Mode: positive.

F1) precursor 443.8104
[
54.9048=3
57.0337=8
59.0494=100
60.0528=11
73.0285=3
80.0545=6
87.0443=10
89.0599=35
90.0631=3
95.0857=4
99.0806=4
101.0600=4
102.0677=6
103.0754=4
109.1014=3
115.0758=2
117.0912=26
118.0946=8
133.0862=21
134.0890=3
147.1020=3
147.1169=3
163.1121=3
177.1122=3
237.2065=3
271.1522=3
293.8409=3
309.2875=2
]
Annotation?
Low-mass fragments fit 133.0862 C6H13O3+, 89.0599 C4H9O2+, 87.0443 C4H7O2+, 59.0494 C3H7O+, 57.0337 C3H5O+. Often a marker: 133.0862 (polyethylene glycol unit), 89.0599 (polyethylene glycol unit); isomers are possible. Retention 16.9 min.

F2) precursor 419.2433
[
59.0493=4 [C3H7O+]
73.0286=8 [C3H5O2+]
80.0546=5
81.0698=1 [C6H9+]
87.0441=2 [C4H7O2+]
89.0599=12
95.0857=2 [C7H11+]
99.0441=2 [C5H7O2+]
102.0677=5
107.0855=2 [C8H11+]
109.1013=2 [C8H13+]
111.0806=2 [C7H11O+]
119.0856=2 [C9H11+]
121.1012=3 [C9H13+]
124.0809=2
133.0860=7
135.0804=2 [C9H11O+]
137.0958=1 [C9H13O+]
149.0959=1 [C10H13O+]
161.1321=1 [C12H17+]
163.1118=2 [C11H15O+]
177.1125=2
341.2108=1 [C22H29O3+]
383.1838=2
387.2357=16
401.1940=3
401.2291=4
419.2417=100 [precursor]
]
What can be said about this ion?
Tentative composition C24H35O6+. Retention 16.4 min.

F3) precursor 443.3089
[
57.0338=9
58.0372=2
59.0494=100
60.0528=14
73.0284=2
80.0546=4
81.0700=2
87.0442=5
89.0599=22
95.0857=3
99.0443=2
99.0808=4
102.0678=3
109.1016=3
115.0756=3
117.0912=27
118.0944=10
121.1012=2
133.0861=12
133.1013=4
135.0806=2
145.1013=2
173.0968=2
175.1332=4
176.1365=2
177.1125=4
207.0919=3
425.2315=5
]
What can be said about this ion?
Low-mass fragments fit 133.0861 C6H13O3+, 117.0912 C6H13O2+, 89.0599 C4H9O2+, 59.0494 C3H7O+, 57.0338 C3H5O+. Often a marker: 89.0599 (polyethylene glycol unit); isomers are possible. Retention 16.9 min.

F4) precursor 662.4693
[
57.0338=3
59.0494=21 [C3H7O+]
73.0286=4 [C3H5O2+]
73.0649=3
80.0547=2
85.0649=2
87.0443=14 [C4H7O2+]
89.0599=100 [C4H9O2+]
101.0599=2
102.0676=4
103.0754=3
117.0912=6 [C6H13O2+]
124.0812=4
129.0913=2
131.0706=3
133.0862=87 [C6H13O3+]
177.1125=6 [C8H17O4+]
]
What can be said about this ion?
Likely formula C31H64O13 ([M+NH4]+, ion C31H68NO13+). Retention 17.2 min.
Structure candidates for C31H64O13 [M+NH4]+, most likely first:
  0.19 CCCCCCCOCCOCCOCCOCCOCCOCCOCCOCCOCCOCCOCCOCCO
  0.07 CC(CO)OCC(C)OCC(C)OCC(C)OCC(C)OCC(C)OCC(C)OCCOCCOCCOCCOCCO (in silico)
  0.74 something else

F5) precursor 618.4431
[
59.0494=17 [C3H7O+]
73.0285=5 [C3H5O2+]
80.0546=3
87.0443=7 [C4H7O2+]
89.0599=100 [C4H9O2+]
102.0677=3
103.0755=2
107.0706=2
117.0912=6 [C6H13O2+]
124.0808=3
131.0704=4
133.0862=28 [C6H13O3+]
147.1018=2
177.1125=17 [C8H17O4+]
]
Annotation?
Likely formula C29H60O12 ([M+NH4]+, ion C29H64NO12+). Retention 17.2 min.
Structure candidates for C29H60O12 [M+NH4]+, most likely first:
  0.10 CC(CO)OCC(C)OCC(C)OCC(C)OCC(C)OCC(C)OCC(C)OCCOCCOCCOCCO (in silico)
  0.90 something else

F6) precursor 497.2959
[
57.0338=4
59.0494=100 [C3H7O+]
67.0156=2
85.0649=4
87.0442=5 [C4H7O2+]
89.0599=15 [C4H9O2+]
101.0600=3
103.0756=19 [C5H11O2+]
115.0758=3
117.0548=10 [C5H9O3+]
117.0910=5 [C6H13O2+]
131.0705=71 [C6H11O3+]
133.0861=5 [C6H13O3+]
147.1020=3
425.2126=37
497.2887=9
]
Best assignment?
Likely formula C23H44O11 ([M+H]+, ion C23H45O11+). Retention 16.9 min.
Structure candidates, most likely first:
  0.10 COCCOCCOCCOCCOCCOCCOCCOCCOCCOCCC(=O)OC as [M+H-H2O]+
  0.04 C#COCCOCCOCCOCCOCCOCCOCCOCCOCCOCCOC as [M+H]+
  0.86 something else

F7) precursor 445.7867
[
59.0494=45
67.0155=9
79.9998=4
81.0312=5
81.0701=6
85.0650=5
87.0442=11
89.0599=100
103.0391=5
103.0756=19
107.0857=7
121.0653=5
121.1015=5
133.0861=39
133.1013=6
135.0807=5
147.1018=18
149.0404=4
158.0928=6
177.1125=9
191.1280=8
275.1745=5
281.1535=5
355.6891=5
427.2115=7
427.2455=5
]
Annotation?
Low-mass fragments fit 133.1013 C10H13+, 133.0861 C6H13O3+, 107.0857 C8H11+, 103.0756 C5H11O2+, 89.0599 C4H9O2+, 87.0442 C4H7O2+, 81.0701 C6H9+, 59.0494 C3H7O+. Often a marker: 133.0861 (polyethylene glycol unit), 89.0599 (polyethylene glycol unit); isomers are possible. Retention 16.5 min.

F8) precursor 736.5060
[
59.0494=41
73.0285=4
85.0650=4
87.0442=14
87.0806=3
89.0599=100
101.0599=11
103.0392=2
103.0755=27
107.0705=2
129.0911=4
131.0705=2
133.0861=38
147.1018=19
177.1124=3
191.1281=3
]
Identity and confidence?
Low-mass fragments fit 133.0861 C6H13O3+, 103.0755 C5H11O2+, 101.0599 C5H9O2+, 89.0599 C4H9O2+, 87.0442 C4H7O2+, 59.0494 C3H7O+. Often a marker: 133.0861 (polyethylene glycol unit), 89.0599 (polyethylene glycol unit); isomers are possible. Retention 16.4 min.

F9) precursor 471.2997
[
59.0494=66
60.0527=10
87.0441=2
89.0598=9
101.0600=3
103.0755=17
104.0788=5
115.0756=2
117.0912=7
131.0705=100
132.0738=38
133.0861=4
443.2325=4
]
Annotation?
Likely formula C21H40O10 ([M+NH4]+, ion C21H44NO10+). The selected precursor is its M+1 isotope peak. Retention 16.6 min.

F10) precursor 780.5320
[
59.0494=13 [C3H7O+]
73.0649=3
85.0649=2
87.0443=25 [C4H7O2+]
89.0599=100 [C4H9O2+]
117.0911=6 [C6H13O2+]
129.0912=2
131.0705=5 [C6H11O3+]
133.0861=41 [C6H13O3+]
175.0969=2
177.1125=5 [C8H17O4+]
]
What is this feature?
Tentative composition C36H78NO16+. Retention 16.8 min.

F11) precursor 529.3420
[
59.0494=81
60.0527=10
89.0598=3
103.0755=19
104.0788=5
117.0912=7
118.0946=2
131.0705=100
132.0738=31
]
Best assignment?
Likely formula C24H46O11 ([M+NH4]+, ion C24H50NO11+). The selected precursor is its M+1 isotope peak. Retention 17.2 min.

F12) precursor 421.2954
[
59.0494=44 [C3H7O+]
69.0700=9 [C5H9+]
81.0700=9 [C6H9+]
85.0649=11 [C5H9O+]
87.0443=15 [C4H7O2+]
89.0599=100
97.0650=10 [C6H9O+]
103.0756=12 [C5H11O2+]
109.1014=13 [C8H13+]
111.0808=8 [C7H11O+]
121.1014=11 [C9H13+]
133.0861=34
133.1013=11 [C10H13+]
137.0966=10 [C9H13O+]
147.1020=11 [C7H15O3+]
147.1173=10 [C11H15+]
155.1070=17 [C9H15O2+]
157.1016=9 [C12H13+]
159.1174=10 [C12H15+]
161.0964=10 [C11H13O+]
163.1121=10 [C11H15O+]
171.1173=10 [C13H15+]
191.1069=10 [C12H15O2+]
203.1438=10 [C14H19O+]
341.2665=78
359.2201=9
389.1935=10
403.2094=15
]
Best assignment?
Tentative composition C25H41O5+. Retention 16.4 min.

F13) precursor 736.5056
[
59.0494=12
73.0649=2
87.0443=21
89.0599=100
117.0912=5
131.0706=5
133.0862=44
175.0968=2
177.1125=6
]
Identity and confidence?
Low-mass fragments fit 133.0862 C6H13O3+, 117.0912 C6H13O2+, 89.0599 C4H9O2+, 87.0443 C4H7O2+, 59.0494 C3H7O+. Often a marker: 133.0862 (polyethylene glycol unit), 89.0599 (polyethylene glycol unit); isomers are possible. Retention 16.8 min.

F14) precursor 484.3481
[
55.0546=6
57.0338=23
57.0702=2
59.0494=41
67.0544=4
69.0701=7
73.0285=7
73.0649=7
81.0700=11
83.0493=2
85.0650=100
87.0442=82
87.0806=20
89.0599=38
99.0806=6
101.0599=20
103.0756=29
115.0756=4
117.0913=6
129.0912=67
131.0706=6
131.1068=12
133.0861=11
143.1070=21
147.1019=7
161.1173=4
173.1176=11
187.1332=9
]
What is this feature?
Formula candidates: C23H50NO9+ (score 0.41, explains 100%). Low-mass fragments fit 173.1176 C9H17O3+, 147.1019 C7H15O3+, 143.1070 C8H15O2+, 133.0861 C6H13O3+, 131.0706 C6H11O3+, 129.0912 C7H13O2+, 117.0913 C6H13O2+, 103.0756 C5H11O2+, 101.0599 C5H9O2+, 99.0806 C6H11O+, 89.0599 C4H9O2+, 87.0806 C5H11O+, 87.0442 C4H7O2+, 85.0650 C5H9O+, 81.0700 C6H9+, 73.0649 C4H9O+, 73.0285 C3H5O2+, 69.0701 C5H9+, 59.0494 C3H7O+, 57.0338 C3H5O+, 55.0546 C4H7+. Often a marker: 89.0599 (polyethylene glycol unit); isomers are possible. Retention 16.7 min.

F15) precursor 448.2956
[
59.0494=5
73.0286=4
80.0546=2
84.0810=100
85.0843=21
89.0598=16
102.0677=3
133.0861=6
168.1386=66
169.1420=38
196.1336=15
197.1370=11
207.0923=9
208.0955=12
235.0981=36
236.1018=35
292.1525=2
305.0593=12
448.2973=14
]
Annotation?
Low-mass fragments fit 89.0598 C4H9O2+, 84.0810 C5H10N+. Often a marker: 89.0598 (polyethylene glycol unit), 84.0810 (lysine or pipecolate immonium); isomers are possible. Retention 16.6 min.

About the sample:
Mass spectrometer: Q Exactive HF
Setting: river, Luxembourg monitoring
Extract: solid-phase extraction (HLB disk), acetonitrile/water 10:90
Method: LC-HRMS Q Exactive HF, positive mode
Material: river surface water
Project: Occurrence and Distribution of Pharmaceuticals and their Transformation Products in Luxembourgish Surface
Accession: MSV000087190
